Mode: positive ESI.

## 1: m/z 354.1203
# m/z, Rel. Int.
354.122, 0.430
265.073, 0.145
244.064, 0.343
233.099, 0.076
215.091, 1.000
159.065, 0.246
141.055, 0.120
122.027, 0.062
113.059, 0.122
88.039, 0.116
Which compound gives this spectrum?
By mass alone: 141.055 C7H9O3+, 113.059 C6H9O2+, 88.039 C3H6NO2+. Formula candidates: C13H24NO8S+ 0.29. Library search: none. tR 437 s.

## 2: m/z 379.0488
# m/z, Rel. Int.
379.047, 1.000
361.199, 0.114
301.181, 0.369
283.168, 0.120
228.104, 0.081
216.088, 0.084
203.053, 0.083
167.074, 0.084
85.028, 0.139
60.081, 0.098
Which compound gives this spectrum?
By mass alone: 85.028 C4H5O2+, 60.081 C3H10N+. Commonly read as 85.028 (the acylcarnitine marker), though other structures fit. No formula scored well. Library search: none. tR 426 s.

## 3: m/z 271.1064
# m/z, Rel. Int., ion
271.107, 0.051, C15H15N2O3+ (precursor)
254.081, 1.000, C15H12NO3+ loss of NH3
236.070, 0.073, C15H10NO2+ loss of H2O + NH3
212.070, 0.077, C13H10NO2+ loss of C2H5NO
210.091, 0.050, C14H12NO+ loss of CH3NO2
208.075, 0.423, C14H10NO+ loss of CH5NO2
208.046, 0.052, 
182.027, 0.131, 
180.080, 0.061, C13H10N+ loss of C2H5NO3
140.016, 0.072, 
Which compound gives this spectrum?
Best ion formula, uncertain: C15H15N2O3+. tR 439 s.
Candidates, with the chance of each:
- 0.29 Cridanimod, O=C(O)Cn1c2ccccc2c(=O)c2ccccc21 as [M+NH4]+
- 0.07 10,11-Dihydro-10,11-dihydroxycarbamazepine, NC(=O)N1c2ccccc2C(O)C(O)c2ccccc21 as [M+H]+
- 0.64 not listed

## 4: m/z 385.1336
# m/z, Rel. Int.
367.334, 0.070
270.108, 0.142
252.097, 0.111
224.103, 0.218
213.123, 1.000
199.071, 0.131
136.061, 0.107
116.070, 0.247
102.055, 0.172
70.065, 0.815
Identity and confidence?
By mass alone: 136.061 C5H6N5+, 116.070 C5H10NO2+, 102.055 C4H8NO2+, 70.065 C4H8N+. Commonly read as 70.065 (proline immonium), though other structures fit. Formula candidates: C15H21N4O8+ 0.25. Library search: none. tR 437 s.

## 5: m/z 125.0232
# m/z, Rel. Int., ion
125.023, 0.930, C6H5O3+ (precursor)
102.022, 0.057, 
100.039, 0.039, 
97.065, 0.041, 
97.028, 0.727, C5H5O2+ loss of CO
97.008, 0.388, 
81.033, 0.163, C5H5O+ loss of CO2
79.018, 1.000, C5H3O+ loss of CH2O2
69.034, 0.222, C4H5O+ loss of C2O2
51.023, 0.052, C4H3+ loss of C2H2O3
Identity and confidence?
Likely formula C6H4O3 ([M+H]+, ion C6H5O3+). tR 440 s.
Candidates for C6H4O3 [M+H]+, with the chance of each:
- 0.06 2,5-Furandicarboxaldehyde, O=Cc1ccc(C=O)o1
- 0.04 6-oxopyran-3-carbaldehyde, O=Cc1ccc(=O)oc1
- 0.04 2-(5-oxofuran-2-ylidene)acetaldehyde, O=CC=C1C=CC(=O)O1
- 0.03 7,8-dioxabicyclo[4.2.0]octa-1,3,5-trien-2-ol, Oc1cccc2ooc12
- 0.83 not listed

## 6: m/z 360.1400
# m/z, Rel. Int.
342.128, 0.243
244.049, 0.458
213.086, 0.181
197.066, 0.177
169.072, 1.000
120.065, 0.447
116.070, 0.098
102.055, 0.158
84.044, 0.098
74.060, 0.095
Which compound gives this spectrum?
Best ion formula, uncertain: C14H22N3O8+. This scan alone may not settle the call. tR 420 s.

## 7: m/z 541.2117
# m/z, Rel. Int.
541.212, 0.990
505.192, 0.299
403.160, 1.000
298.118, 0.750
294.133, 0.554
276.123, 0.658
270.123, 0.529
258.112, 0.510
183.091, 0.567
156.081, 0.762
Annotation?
Mass differences fit 2 H2O to 505.192. By mass alone: 156.081 C11H10N+. Formula candidates: C23H33N4O11+ 0.09. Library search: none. tR 424 s.

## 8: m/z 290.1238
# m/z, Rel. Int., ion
231.086, 0.623, C10H15O6+ loss of C2H5NO
213.075, 0.853, C10H13O5+ loss of C2H7NO2
147.065, 0.240, C6H11O4+ loss of C6H9NO3
144.102, 0.106, C7H14NO2+ loss of C5H6O5
129.054, 0.590, C6H9O3+ loss of C6H11NO4
111.044, 0.553, C6H7O2+ loss of C6H13NO5
101.060, 0.110, C5H9O2+ loss of C7H11NO5
85.028, 1.000, C4H5O2+
60.081, 0.475, C3H10N+
Identity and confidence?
Best ion formula, uncertain: C12H20NO7+. This scan alone may not settle the call. tR 445 s.

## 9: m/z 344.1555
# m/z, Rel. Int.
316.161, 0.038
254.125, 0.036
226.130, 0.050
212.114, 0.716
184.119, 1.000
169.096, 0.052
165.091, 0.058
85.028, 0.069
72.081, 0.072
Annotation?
Mass differences fit C5H8O4 to 212.114. By mass alone: 85.028 C4H5O2+, 72.081 C4H10N+. No formula scored well. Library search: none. tR 423 s.

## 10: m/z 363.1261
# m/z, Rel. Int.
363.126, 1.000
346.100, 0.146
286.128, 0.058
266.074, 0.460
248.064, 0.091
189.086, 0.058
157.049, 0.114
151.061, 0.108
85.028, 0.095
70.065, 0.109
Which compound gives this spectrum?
Mass differences fit NH3 to 346.100. By mass alone: 157.049 C7H9O4+, 151.061 C6H7N4O+, 85.028 C4H5O2+, 70.065 C4H8N+. Commonly read as 70.065 (proline immonium), though other structures fit. Formula candidates: C14H20N4NaO6+ 0.09. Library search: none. tR 436 s.

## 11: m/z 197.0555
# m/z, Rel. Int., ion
197.055, 1.000, C8H9N2O4+ (precursor)
169.061, 0.633, C7H9N2O3+ loss of CO
155.081, 0.097, 
153.066, 0.695, C7H9N2O2+ loss of CO2
151.050, 0.034, C7H7N2O2+ loss of CH2O2
127.086, 0.375, 
123.056, 0.039, C6H7N2O+ loss of C2H2O3
109.076, 0.040, C6H9N2+ loss of C2O4
99.092, 0.048, 
Which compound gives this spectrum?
Likely formula C8H8N2O4 ([M+H]+, ion C8H9N2O4+). tR 441 s.

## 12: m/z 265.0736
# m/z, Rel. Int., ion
265.073, 0.214, C10H17O6S+ (precursor)
247.063, 0.342, C10H15O5S+ loss of H2O
229.052, 0.182, C10H13O4S+ loss of 2 H2O
171.065, 0.361, C8H11O4+ loss of C2H6O2S
153.054, 0.609, C8H9O3+ loss of C2H8O3S
135.044, 0.763, C8H7O2+ loss of C2H10O4S
125.059, 0.159, C7H9O2+ loss of C3H8O4S
107.049, 0.879, C7H7O+ loss of C3H10O5S
79.054, 0.145, C6H7+ loss of C4H10O6S
77.005, 1.000, C2H5OS+ loss of C8H12O5
What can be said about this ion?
Best ion formula, uncertain: C10H17O6S+. tR 450 s.

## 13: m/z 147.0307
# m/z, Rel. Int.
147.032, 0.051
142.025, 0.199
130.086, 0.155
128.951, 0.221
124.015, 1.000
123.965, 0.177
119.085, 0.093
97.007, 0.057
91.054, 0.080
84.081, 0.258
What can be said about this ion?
No formula scored well. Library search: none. tR 430 s.

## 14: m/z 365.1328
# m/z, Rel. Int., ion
365.134, 1.000, C17H21N2O7+ (precursor)
329.113, 0.115, C17H17N2O5+ loss of 2 H2O
320.112, 0.097, C16H18NO6+ loss of CH3NO
292.118, 0.298, C15H18NO5+ loss of C2H3NO2
276.086, 0.304, C14H14NO5+ loss of C3H7NO2
274.107, 0.101, C15H16NO4+ loss of C2H5NO3
245.092, 0.754, C13H13N2O3+ loss of C4H8O4
175.086, 0.101, C10H11N2O+ loss of C7H10O6
143.118, 0.123, C7H15N2O+
72.081, 0.113, C4H10N+
Best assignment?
Best ion formula, uncertain: C17H21N2O7+. tR 440 s.

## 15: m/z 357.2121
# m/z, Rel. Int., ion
357.212, 1.000, C16H29N4O5+ (precursor)
339.096, 0.080, 
293.160, 0.179, C14H21N4O3+ loss of C2H8O2
223.082, 0.074, 
211.107, 0.259, C10H15N2O3+ loss of C6H14N2O2
181.072, 0.131, C7H9N4O2+ loss of C9H20O3
147.113, 0.245, C6H15N2O2+
130.086, 0.161, C6H12NO2+
129.102, 0.482, C6H13N2O+
84.081, 0.212, C5H10N+
Annotation?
Likely formula C16H28N4O5 ([M+H]+, ion C16H29N4O5+). tR 449 s.

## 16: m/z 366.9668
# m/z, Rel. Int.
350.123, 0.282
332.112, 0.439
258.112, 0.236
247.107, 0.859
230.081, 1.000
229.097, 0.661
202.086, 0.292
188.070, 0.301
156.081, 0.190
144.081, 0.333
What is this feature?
By mass alone: 156.081 C11H10N+, 144.081 C10H10N+. No formula scored well. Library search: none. tR 439 s.

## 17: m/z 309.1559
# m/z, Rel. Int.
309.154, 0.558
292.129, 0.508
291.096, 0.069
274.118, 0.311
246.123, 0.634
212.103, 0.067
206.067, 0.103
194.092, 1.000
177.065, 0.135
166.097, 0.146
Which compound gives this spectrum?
Mass differences fit NH3 to 292.129, H2O + NH3 to 274.118. Formula candidates: C14H21N4O4+ 0.73. If right, neutral C14H20N4O4, [M+H]+. Assuming C14H21N4O4+: fragments: 292.129 C14H18N3O4+, 274.118 C14H16N3O3+, 246.123 C13H16N3O2+, 212.103 C9H14N3O3+, 194.092 C9H12N3O2+, 177.065 C9H9N2O2+, 166.097 C8H12N3O+. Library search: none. tR 446 s.

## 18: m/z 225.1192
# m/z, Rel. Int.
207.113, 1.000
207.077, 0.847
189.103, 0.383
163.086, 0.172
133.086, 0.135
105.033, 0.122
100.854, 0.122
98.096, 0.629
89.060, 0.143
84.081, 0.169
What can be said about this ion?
By mass alone: 133.086 C6H13O3+, 98.096 C6H12N+, 89.060 C4H9O2+, 84.081 C5H10N+. Commonly read as 84.081 (lysine or pipecolate immonium), though other structures fit. No formula scored well. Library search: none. tR 444 s.

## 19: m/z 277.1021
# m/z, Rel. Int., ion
231.134, 0.582, 
231.052, 0.154, 
144.065, 0.257, C6H10NO3+ loss of C4H7NO4
132.065, 1.000, C5H10NO3+ loss of C5H7NO4
106.050, 0.985, C3H8NO3+ loss of C7H9NO4
102.055, 0.147, C4H8NO2+ loss of C6H9NO5
86.060, 0.413, C4H8NO+ loss of C6H9NO6
86.032, 0.165, 
85.028, 0.376, C4H5O2+ loss of C6H12N2O5
60.045, 0.277, C2H6NO+
What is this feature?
Likely formula C10H16N2O7 ([M+H]+, ion C10H17N2O7+). tR 425 s.
Candidates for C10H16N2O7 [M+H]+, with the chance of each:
- 0.38 O=CCN(CCN(CC(=O)O)CC(=O)O)CC(=O)O
- 0.04 CC(=O)N(CCN(CC(=O)O)CC(=O)O)CC(=O)O
- 0.58 not listed

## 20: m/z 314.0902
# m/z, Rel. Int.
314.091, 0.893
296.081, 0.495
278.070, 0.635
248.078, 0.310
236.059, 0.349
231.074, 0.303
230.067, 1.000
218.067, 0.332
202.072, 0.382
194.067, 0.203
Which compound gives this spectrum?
Mass differences fit H2O to 296.081, 2 H2O to 278.070. No formula scored well. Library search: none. tR 438 s.

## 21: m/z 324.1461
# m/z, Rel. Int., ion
324.148, 0.514, C13H26NO6S+ (precursor)
288.125, 0.215, C13H22NO4S+ loss of 2 H2O
270.115, 0.406, C13H20NO3S+ loss of 3 H2O
219.105, 0.726, C10H19O3S+ loss of C3H7NO3
167.106, 0.202, C10H15O2+ loss of C3H11NO4S
138.022, 0.818, C3H8NO3S+ loss of C10H18O3
130.050, 0.221, C5H8NO3+ loss of C8H18O3S
121.101, 0.190, C9H13+
93.070, 0.210, C7H9+
88.039, 1.000, C3H6NO2+
Identity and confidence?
The ion is C13H26NO6S+. This scan alone may not settle the call. tR 428 s.

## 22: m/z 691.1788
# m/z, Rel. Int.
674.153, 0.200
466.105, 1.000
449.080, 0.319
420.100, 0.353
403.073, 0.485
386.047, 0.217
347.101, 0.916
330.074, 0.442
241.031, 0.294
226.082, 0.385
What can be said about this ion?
Mass differences fit NH3 to 674.153. Formula candidates: C23H39N4O16S2+ 0.14. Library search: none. tR 431 s.

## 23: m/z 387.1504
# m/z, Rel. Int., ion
351.156, 0.108, 
333.144, 0.108, 
323.158, 0.129, 
305.150, 0.115, 
298.102, 0.162, C12H16N3O6+ loss of C3H7NO2
241.081, 0.190, C10H13N2O5+ loss of C5H10N2O3
173.092, 0.185, C7H13N2O3+
147.076, 1.000, C5H11N2O3+
128.070, 0.091, C6H10NO2+
90.055, 0.249, C3H8NO2+
Identity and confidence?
Best ion formula, uncertain: C15H23N4O8+. tR 430 s.
Candidates, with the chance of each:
- 0.23 Glu-Glu-Gln, NC(=O)CCC(NC(=O)C(CCC(=O)O)NC(=O)C(N)CCC(=O)O)C(=O)O as [M+H-H2O]+
- 0.03 NC(=O)CCC(NC(=O)C(CCC(=O)O)NC(=O)C1CCC(=O)N1)C(=O)O as [M+H]+ (in silico)
- 0.74 not listed

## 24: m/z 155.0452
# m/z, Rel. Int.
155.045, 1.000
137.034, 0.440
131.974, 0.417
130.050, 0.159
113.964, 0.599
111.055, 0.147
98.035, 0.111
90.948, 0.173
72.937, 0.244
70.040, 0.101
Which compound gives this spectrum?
Best ion formula, uncertain: C6H7N2O3+. The call may need more than this one scan. tR 423 s.

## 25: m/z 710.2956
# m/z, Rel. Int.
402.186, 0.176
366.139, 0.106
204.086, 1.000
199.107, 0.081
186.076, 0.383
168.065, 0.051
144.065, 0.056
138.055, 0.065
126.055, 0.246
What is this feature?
By mass alone: 168.065 C8H10NO3+, 144.065 C6H10NO3+, 138.055 C7H8NO2+, 126.055 C6H8NO2+. Formula candidates: C41H44NO10+ 0.40; C29H48N3O17+ 0.26. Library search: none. tR 429 s.

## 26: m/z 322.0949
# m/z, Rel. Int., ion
322.098, 0.229, C12H20NO7S+ (precursor)
304.085, 0.358, C12H18NO6S+ loss of H2O
258.169, 1.000, 
161.063, 0.204, C7H13O2S+ loss of C5H7NO5
136.062, 0.737, 
122.027, 0.203, C3H8NO2S+
120.011, 0.349, C3H6NO2S+
116.070, 0.201, C5H10NO2+
88.039, 0.242, C3H6NO2+
85.028, 0.188, C4H5O2+
What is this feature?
Likely formula C12H19NO7S ([M+H]+, ion C12H20NO7S+). tR 449 s.

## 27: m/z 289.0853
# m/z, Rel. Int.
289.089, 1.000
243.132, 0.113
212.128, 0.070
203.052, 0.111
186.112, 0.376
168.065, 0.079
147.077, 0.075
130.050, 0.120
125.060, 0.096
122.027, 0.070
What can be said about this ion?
By mass alone: 168.065 C8H10NO3+, 147.077 C5H11N2O3+, 130.050 C5H8NO3+, 125.060 C7H9O2+. No formula scored well. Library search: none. tR 420 s.

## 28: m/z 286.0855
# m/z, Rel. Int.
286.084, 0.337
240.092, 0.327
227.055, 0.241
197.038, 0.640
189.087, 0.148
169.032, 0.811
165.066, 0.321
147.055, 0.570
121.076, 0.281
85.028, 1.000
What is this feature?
By mass alone: 121.076 C7H9N2+, 85.028 C4H5O2+. Formula candidates: C11H16N3O4S+ 0.20. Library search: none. tR 433 s.

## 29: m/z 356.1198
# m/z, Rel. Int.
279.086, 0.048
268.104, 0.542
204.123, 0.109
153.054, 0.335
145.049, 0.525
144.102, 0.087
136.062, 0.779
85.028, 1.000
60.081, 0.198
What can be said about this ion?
Formula candidates: C13H18N5O7+ 0.58. If right, neutral C13H17N5O7, [M+H]+. Assuming C13H18N5O7+: assigned ions: 268.104 C10H14N5O4+, 153.054 C8H9O3+, 145.049 C6H9O4+, 144.102 C7H14NO2+, 136.062 C5H6N5+, 85.028 C4H5O2+, 60.081 C3H10N+. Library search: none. tR 451 s.

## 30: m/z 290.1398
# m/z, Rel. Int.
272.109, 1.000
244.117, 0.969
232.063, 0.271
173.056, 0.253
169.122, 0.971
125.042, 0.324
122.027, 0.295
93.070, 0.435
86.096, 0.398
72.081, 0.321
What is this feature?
By mass alone: 169.122 C10H17O2+, 93.070 C7H9+, 86.096 C5H12N+, 72.081 C4H10N+. Commonly read as 86.096 (leucine or isoleucine immonium), though other structures fit. No formula scored well. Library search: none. tR 424 s.

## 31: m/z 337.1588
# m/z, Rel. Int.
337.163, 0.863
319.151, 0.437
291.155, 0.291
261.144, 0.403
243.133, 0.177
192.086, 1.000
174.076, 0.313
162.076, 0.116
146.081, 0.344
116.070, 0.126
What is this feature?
Mass differences fit CH2O2 to 291.155. By mass alone: 174.076 C7H12NO4+, 162.076 C6H12NO4+, 146.081 C6H12NO3+, 116.070 C5H10NO2+. No formula scored well. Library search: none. tR 424 s.

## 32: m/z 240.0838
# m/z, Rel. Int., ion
240.083, 0.952, C9H15NNaO5+ (precursor)
222.109, 0.168, 
222.073, 1.000, C9H13NNaO4+ loss of H2O
204.101, 0.147, 
194.116, 0.063, 
194.079, 0.443, C8H13NNaO3+ loss of CH2O2
167.070, 0.272, C9H11O3+ loss of H4NNaO2
126.091, 0.259, C7H12NO+ loss of C2H3NaO4
112.076, 0.130, C6H10NO+ loss of C3H5NaO4
86.060, 0.061, C4H8NO+ loss of C5H7NaO4
Identity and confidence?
Likely formula C9H15NO5 ([M+Na]+, ion C9H15NNaO5+). Likely class: Carboxylic acids and derivatives. tR 431 s.

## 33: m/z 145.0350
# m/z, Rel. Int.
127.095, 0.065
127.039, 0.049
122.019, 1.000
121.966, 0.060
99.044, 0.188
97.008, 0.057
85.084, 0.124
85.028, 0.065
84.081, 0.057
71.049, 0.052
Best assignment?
By mass alone: 99.044 C5H7O2+, 85.028 C4H5O2+, 71.049 C4H7O+. No formula scored well. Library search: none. tR 428 s.

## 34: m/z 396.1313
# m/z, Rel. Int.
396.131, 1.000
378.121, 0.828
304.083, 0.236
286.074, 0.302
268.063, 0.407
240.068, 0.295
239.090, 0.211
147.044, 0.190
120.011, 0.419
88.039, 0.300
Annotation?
Mass differences fit H2O to 378.121. Formula candidates: C15H26NO9S+ 0.54. Assuming C15H26NO9S+: main product ions: 378.121 C15H24NO8S+, 286.074 C12H16NO5S+, 268.063 C12H14NO4S+, 239.090 C12H15O5+, 147.044 C9H7O2+, 120.011 C3H6NO2S+, 88.039 C3H6NO2+. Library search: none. tR 452 s.

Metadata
Sample origin: Homo sapiens
Material: meconium
Method: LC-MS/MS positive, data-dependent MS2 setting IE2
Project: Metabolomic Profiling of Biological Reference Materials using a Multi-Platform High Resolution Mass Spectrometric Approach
Tags: Metabolomics, Biofluid
